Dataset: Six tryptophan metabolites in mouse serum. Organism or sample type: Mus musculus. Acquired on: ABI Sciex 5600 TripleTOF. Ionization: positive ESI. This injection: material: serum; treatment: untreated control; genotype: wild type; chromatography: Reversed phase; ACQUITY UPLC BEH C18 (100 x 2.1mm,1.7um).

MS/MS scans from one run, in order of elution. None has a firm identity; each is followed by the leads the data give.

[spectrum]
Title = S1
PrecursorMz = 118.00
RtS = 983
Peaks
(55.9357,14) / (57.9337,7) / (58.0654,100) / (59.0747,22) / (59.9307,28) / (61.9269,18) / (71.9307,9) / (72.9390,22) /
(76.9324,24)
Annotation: Reads as inorganic or metal-containing ion. This scan alone may not settle the call. Confidence 0.78.

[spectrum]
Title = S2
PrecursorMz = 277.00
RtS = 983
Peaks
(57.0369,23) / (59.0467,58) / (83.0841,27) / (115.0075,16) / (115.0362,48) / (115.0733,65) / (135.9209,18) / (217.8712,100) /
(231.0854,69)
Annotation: Reads as inorganic or metal-containing ion. This scan alone may not settle the call. Confidence 0.78.

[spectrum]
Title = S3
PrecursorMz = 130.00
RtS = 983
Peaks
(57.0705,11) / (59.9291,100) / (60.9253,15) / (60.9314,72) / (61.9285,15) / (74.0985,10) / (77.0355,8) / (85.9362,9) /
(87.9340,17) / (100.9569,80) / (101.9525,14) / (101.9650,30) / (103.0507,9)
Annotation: Reads as inorganic or metal-containing ion. Confidence 0.80.

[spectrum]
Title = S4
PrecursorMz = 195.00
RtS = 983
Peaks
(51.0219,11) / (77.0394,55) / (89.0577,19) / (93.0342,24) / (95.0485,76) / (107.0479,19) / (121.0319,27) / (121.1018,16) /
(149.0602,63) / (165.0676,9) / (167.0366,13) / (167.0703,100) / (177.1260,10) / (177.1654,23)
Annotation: Formula: undetermined. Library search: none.

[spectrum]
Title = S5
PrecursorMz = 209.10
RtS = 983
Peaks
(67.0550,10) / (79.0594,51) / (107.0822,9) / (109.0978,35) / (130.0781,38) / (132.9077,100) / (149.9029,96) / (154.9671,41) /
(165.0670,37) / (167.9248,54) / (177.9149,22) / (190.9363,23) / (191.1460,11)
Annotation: Reads as inorganic or metal-containing ion. This scan alone may not settle the call. Confidence 0.78.

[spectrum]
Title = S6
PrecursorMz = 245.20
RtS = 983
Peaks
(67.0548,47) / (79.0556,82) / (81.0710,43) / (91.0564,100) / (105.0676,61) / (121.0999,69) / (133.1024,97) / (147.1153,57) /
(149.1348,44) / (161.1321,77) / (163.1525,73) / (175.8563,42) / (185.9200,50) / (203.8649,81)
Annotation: Reads as inorganic or metal-containing ion. This scan alone may not settle the call. Confidence 0.78.

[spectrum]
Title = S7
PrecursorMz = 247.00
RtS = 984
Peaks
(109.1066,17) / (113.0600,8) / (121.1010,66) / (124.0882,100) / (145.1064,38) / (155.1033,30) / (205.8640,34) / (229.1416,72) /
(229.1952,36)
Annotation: Reads as inorganic or metal-containing ion. This scan alone may not settle the call. Confidence 0.78.

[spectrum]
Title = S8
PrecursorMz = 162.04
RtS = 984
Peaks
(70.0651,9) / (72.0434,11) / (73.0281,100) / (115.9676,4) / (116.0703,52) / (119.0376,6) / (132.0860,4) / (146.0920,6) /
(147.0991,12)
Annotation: Formula: undetermined. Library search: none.

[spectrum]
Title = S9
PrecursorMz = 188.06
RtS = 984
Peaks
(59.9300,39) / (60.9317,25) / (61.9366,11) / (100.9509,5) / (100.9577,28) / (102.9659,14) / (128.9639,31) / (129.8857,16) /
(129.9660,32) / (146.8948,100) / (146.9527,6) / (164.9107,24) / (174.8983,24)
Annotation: Reads as inorganic or metal-containing ion. This scan alone may not settle the call. Confidence 0.78.

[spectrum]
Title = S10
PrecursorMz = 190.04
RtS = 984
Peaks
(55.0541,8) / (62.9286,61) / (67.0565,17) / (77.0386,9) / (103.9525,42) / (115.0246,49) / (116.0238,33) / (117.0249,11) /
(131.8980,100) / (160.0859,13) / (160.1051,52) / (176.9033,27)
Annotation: Reads as inorganic or metal-containing ion. This scan alone may not settle the call. Confidence 0.78.

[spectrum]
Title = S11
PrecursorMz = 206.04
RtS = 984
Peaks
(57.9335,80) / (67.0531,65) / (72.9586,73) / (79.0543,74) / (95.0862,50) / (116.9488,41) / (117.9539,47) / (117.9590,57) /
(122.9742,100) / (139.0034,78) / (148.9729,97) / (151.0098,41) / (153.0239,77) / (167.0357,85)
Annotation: Formula: undetermined. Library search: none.

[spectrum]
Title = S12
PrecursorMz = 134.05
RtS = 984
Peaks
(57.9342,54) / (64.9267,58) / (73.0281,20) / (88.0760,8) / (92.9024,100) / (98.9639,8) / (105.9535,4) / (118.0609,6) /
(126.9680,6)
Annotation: Reads as inorganic or metal-containing ion. Confidence 0.80.

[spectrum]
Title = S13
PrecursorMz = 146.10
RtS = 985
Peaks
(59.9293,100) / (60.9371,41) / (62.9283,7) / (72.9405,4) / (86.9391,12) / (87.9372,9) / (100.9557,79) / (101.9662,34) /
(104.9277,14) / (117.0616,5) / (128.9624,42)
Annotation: Reads as inorganic or metal-containing ion. Confidence 0.80.

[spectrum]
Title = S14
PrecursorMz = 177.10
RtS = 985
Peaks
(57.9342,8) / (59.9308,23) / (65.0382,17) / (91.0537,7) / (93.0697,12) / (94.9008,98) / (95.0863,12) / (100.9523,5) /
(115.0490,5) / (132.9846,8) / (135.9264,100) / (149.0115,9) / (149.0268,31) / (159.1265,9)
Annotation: Formula: undetermined. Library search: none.

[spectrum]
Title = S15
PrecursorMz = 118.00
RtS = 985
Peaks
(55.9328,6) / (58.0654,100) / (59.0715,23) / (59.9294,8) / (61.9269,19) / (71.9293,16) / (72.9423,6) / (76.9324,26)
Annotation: Reads as inorganic or metal-containing ion. This scan alone may not settle the call. Confidence 0.78.
